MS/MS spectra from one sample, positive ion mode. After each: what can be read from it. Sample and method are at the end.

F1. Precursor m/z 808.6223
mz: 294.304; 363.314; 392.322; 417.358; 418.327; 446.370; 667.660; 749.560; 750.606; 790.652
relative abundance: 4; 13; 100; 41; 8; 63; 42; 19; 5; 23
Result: Composition C47H87NO7P+; not identified further. This scan alone may not settle the call. Elutes at 3748 s.

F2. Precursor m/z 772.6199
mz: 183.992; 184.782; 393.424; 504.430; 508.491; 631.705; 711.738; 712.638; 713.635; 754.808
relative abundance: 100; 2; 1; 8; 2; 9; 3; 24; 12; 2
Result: Tentatively the lipid PC O-36:2 (C44H86NO7P, [M+H]+). This scan alone may not settle the call. (p = 0.68). Elutes at 3750 s.
Peak assignments: 183.992 C7H5O4P+•

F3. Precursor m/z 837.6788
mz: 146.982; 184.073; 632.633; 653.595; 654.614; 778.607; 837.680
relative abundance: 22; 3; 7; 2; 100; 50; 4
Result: Likely the lipid SM 42:1;O2 (C47H95N2O6P, [M+Na]+). (p = 0.83). Elutes at 3745 s.
Peak assignments: 837.680 C47H95N2NaO6P+ precursor; 778.607 C44H86NNaO6P+ loss of C3H9N; 146.982 C2H5NaO4P+

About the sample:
Species: Homo sapiens
Acquired on: LTQ Orbitrap Velos
Time: 0 hours
Treatment: mock infection
Material: Calu-3 2B4 cells
Method: lipidomics, positive mode
Data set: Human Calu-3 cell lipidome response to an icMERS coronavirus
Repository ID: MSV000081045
